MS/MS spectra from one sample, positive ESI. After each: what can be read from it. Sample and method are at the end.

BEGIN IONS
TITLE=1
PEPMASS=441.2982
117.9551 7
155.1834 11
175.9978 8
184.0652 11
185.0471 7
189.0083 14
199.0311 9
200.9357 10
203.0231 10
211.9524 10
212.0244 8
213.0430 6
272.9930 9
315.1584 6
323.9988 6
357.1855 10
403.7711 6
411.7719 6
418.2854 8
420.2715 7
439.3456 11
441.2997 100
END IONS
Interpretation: Tentative composition C26H42NaO4+. This ion alone may not settle the call. It comes off at 10.0 min.

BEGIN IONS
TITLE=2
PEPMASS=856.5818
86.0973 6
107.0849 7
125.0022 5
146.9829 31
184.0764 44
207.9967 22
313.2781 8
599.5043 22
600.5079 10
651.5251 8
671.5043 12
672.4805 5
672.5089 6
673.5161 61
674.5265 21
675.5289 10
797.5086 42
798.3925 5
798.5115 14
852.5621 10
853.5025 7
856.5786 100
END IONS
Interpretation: Precursor loses C3H9N to 797.5086. Fragments with one fitting formula: 86.0973 C5H12N+. It comes off at 10.6 min.

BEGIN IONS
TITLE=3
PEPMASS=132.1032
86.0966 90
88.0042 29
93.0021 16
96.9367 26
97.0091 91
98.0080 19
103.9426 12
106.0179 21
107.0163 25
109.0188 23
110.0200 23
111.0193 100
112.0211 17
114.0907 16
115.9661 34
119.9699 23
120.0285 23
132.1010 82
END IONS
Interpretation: Fragments with one fitting formula: 86.0966 C5H12N+. It comes off at 9.7 min.

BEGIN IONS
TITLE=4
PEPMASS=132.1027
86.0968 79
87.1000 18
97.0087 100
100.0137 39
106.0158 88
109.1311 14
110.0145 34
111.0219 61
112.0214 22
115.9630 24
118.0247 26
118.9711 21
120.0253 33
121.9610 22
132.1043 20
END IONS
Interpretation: Tentative composition C6H14NO2+. Much of the strong signal is not assigned to this ion. It comes off at 10.3 min.

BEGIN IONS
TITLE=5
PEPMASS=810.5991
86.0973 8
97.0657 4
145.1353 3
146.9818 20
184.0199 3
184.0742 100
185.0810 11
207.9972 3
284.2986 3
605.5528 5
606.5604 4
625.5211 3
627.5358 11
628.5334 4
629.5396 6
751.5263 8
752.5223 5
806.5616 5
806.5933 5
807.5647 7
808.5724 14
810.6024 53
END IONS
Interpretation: Likely the lipid PC 38:4 (C46H84NO8P, [M+H]+). It comes off at 9.8 min.
Annotated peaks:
- 86.0973: C5H12N+
- 184.0742: C5H15NO4P+
- 185.0810: C9H13O4+
- 605.5528: C39H73O4+
- 627.5358: C41H71O4+
- 628.5334: C40H70NO4+
- 752.5223: C42H75NO8P+
- 810.6024: precursor

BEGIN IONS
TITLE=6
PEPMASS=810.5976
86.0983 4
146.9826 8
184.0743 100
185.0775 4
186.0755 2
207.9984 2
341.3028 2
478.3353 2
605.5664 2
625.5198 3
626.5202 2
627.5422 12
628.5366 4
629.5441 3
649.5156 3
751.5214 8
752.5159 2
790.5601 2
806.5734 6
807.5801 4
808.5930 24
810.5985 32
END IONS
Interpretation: C46H85NO8P+; most likely C46H84NO8P as [M+H]+. No structure assigned. Likely class: Glycerophospholipids. It comes off at 9.7 min.
Annotated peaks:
- 184.0743: C5H15NO4P+
- 627.5422: C44H69NO+•
- 810.5985: precursor

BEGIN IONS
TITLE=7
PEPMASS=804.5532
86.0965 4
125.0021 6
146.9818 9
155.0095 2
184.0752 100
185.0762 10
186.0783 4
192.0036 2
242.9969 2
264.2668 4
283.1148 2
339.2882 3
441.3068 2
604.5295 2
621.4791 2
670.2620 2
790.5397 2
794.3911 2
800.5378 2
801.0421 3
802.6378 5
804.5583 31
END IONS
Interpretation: C46H79NO8P+; most likely C46H78NO8P as [M+H]+. No structure assigned. Likely class: Glycerophospholipids. This scan alone may not settle the call. It comes off at 10.3 min.
Annotated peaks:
- 184.0752: C5H15NO4P+
- 804.5583: precursor

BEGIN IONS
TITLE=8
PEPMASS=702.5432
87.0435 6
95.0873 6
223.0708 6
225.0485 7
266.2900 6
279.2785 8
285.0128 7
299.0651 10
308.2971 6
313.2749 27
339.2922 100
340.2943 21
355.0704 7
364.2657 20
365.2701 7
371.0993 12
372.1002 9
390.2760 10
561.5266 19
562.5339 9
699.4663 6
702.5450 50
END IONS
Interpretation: C39H77NO7P+; most likely C39H76NO7P as [M+H]+. No structure assigned. It comes off at 9.9 min.
Annotated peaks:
- 308.2971: C20H38NO+
- 313.2749: C19H37O3+
- 339.2922: C21H39O3+
- 364.2657: C25H34NO+
- 561.5266: C37H69O3+
- 562.5339: C33H73NO3P+
- 702.5450: precursor

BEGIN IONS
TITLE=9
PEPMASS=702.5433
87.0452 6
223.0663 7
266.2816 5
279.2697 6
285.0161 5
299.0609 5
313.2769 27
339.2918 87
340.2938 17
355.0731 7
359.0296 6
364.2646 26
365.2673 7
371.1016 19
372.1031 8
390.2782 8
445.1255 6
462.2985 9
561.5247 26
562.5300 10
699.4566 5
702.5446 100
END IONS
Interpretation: C39H77NO7P+; most likely C39H76NO7P as [M+H]+. No structure assigned. Likely class: Glycerophospholipids. This scan alone may not settle the call. It comes off at 10.0 min.
Annotated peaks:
- 87.0452: C4H7O2+
- 279.2697: C19H35O+
- 313.2769: C19H37O3+
- 339.2918: C21H39O3+
- 390.2782: C20H41NO4P+
- 462.2985: C23H45NO6P+
- 561.5247: C37H69O3+
- 702.5446: precursor

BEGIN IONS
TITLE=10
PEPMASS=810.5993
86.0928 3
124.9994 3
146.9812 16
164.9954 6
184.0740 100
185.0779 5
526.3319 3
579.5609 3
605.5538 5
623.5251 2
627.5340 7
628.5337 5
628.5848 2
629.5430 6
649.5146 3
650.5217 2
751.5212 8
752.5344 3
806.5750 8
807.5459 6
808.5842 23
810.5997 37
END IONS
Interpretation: Likely the lipid PC 38:4 (C46H84NO8P, [M+H]+). This scan alone may not settle the call. It comes off at 9.8 min.
Annotated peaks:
- 164.9954: C4H6O5P+
- 184.0740: C5H15NO4P+
- 605.5538: C39H73O4+
- 628.5337: C40H70NO4+
- 810.5997: precursor

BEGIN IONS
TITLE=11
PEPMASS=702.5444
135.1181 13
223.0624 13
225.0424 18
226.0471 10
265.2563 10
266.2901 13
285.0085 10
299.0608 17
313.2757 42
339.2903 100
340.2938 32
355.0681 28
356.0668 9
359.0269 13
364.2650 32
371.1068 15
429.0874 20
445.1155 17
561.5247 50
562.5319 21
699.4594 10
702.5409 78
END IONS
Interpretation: Precursor loses C2H8NO4P to 561.5247. Fragments with one fitting formula: 135.1181 C10H15+. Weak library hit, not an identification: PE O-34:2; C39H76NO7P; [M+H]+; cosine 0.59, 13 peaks. It comes off at 9.9 min.

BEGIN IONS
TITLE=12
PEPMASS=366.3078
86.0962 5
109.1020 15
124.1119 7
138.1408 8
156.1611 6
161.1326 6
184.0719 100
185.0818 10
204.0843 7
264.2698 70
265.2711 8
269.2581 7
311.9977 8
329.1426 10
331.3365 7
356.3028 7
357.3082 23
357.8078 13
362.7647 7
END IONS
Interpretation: Fragments with one fitting formula: 161.1326 C12H17+, 124.1119 C8H14N+, 109.1020 C8H13+, 86.0962 C5H12N+. It comes off at 10.2 min.

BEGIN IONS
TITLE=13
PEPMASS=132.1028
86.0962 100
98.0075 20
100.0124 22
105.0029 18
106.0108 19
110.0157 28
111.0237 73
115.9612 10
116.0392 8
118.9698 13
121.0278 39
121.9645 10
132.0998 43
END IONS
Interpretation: The ion is C6H14NO2+. This scan alone may not settle the call. Much of the strong signal is not assigned to this ion. It comes off at 10.6 min.

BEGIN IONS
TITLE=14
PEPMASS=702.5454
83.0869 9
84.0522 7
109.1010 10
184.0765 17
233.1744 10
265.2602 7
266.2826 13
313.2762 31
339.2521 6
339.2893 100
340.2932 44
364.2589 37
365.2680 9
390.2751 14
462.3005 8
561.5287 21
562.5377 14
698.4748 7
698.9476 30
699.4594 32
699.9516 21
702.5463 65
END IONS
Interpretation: The ion is C39H77NO7P+. It comes off at 9.8 min.

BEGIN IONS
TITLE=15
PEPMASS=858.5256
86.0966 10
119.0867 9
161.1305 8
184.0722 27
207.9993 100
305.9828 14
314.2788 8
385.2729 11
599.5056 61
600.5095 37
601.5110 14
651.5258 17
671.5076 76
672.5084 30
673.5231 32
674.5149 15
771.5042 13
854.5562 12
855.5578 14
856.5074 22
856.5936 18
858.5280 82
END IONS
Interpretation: Likely the lipid PS 40:6 (C46H78NO10P, [M+Na]+). This scan alone may not settle the call. It comes off at 10.4 min.
Annotated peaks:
- 86.0966: C5H12N+
- 119.0867: C9H11+
- 207.9993: C3H8NNaO6P+
- 858.5280: precursor

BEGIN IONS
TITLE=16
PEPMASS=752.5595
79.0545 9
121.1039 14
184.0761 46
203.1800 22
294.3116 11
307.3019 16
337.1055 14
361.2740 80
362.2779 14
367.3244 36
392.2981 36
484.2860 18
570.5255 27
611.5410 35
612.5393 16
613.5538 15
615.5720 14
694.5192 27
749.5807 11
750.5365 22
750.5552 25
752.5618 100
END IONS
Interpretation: Tentative composition C43H79NO7P+. Likely class: Glycerophospholipids. It comes off at 10.1 min.
Annotated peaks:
- 79.0545: C6H7+
- 184.0761: C12H10NO+
- 203.1800: C15H23+
- 307.3019: C21H39O+
- 361.2740: C23H37O3+
- 367.3244: C23H43O3+
- 392.2981: C27H38NO+
- 484.2860: C25H43NO6P+
- 570.5255: C38H68NO2+
- 611.5410: C41H71O3+
- 612.5393: C40H70NO3+
- 615.5720: C41H75O3+
- 694.5192: C40H73NO6P+

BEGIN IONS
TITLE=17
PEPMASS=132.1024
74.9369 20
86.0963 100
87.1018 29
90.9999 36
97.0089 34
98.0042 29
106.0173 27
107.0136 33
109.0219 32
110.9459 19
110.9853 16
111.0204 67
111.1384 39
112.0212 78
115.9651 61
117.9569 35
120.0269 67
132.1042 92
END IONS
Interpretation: Precursor loses CH2O2 to 86.0963. Fragments with one fitting formula: 86.0963 C5H12N+. It comes off at 10.0 min.

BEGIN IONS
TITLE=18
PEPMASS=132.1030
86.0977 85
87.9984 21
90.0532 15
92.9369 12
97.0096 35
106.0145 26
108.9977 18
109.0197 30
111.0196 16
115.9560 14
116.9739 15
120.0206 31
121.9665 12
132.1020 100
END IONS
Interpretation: Tentative composition C6H14NO2+. It comes off at 10.1 min.

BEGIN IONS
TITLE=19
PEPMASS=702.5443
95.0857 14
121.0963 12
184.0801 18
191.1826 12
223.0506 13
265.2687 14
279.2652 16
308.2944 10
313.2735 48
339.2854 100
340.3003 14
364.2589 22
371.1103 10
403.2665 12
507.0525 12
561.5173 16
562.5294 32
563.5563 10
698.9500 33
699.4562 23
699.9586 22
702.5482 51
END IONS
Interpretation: The ion is C39H77NO7P+. It comes off at 9.8 min.

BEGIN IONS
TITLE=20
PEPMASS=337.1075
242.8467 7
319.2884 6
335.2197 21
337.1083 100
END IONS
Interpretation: Tentative composition C20H17O5+. It comes off at 10.6 min.

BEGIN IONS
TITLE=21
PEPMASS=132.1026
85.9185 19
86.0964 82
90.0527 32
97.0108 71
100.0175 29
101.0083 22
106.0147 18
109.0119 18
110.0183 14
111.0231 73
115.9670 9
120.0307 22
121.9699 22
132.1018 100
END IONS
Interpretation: [M+H]+ of C6H13NO2; a weak lead is Leucine, CC(C)CC(N)C(=O)O or something close to it. Much of the strong signal is not assigned to this ion. It comes off at 10.5 min.

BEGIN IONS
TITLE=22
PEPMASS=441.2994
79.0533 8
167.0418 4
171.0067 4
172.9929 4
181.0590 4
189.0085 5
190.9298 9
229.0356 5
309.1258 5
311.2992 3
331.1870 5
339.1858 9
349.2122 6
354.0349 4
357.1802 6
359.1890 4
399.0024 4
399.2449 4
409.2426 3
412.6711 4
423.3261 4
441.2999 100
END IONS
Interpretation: Tentative composition C26H42NaO4+. This ion alone may not settle the call. It comes off at 10.1 min.

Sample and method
Organism: Mus musculus
MS platform: maXis
Treatment: poly I:C, no Streptococcus
Material: brain
Title: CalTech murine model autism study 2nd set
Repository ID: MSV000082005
